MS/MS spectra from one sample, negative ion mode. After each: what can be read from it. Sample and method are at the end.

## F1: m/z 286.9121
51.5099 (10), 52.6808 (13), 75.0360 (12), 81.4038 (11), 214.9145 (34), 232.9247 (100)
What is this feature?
Reads as inorganic or metal-containing ion. This scan alone may not settle the call. Confidence 0.78. tR 1075 s. Energy setting: 77.

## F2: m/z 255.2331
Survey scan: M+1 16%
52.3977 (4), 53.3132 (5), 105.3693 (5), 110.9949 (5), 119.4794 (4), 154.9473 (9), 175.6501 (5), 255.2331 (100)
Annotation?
The ion is C16H31O2-. This scan alone may not settle the call. tR 1075 s. Energy setting: 77.

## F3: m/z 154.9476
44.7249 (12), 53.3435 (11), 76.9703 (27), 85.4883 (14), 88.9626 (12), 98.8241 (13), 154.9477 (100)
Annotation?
Ion formula probably C2H3O4S2-. This scan alone may not settle the call. The spectrum may be mixed. tR 1075 s. Energy setting: 77.

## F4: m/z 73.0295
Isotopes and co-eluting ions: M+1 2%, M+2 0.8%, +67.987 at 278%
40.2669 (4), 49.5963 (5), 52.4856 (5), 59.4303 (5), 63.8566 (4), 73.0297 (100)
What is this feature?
The ion is C3H5O2-. This scan alone may not settle the call. tR 1076 s. Energy setting: 77.

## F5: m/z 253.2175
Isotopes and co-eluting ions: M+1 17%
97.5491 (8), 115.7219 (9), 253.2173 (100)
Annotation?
The ion is C16H29O2-. This scan alone may not settle the call. tR 1076 s. Energy setting: 77.

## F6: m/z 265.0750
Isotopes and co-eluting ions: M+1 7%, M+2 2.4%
50.3746 (20), 59.0139 (100, C2H3O2-), 61.3347 (22), 95.2413 (21), 96.9603 (29, HO4S-), 113.3018 (21), 139.0607 (23, C4H11O5-), 210.3228 (24)
What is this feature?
Ion formula probably C10H17O6S-. Confidence 0.53. tR 1076 s. Energy setting: 77.

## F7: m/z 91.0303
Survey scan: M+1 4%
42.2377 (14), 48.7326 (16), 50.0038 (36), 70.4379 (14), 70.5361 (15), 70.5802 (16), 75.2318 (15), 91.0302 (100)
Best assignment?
The ion is C5H3N2-. This scan alone may not settle the call. tR 1077 s. Energy setting: 77.

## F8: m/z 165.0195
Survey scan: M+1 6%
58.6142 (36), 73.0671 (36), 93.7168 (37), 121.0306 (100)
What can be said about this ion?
The ion is C8H5O4-. This scan alone may not settle the call. Some main peaks are unassigned, so the spectrum may be mixed. tR 1077 s. Energy setting: 77.

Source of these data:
MS platform: Thermo Orbitrap Exploris 240
This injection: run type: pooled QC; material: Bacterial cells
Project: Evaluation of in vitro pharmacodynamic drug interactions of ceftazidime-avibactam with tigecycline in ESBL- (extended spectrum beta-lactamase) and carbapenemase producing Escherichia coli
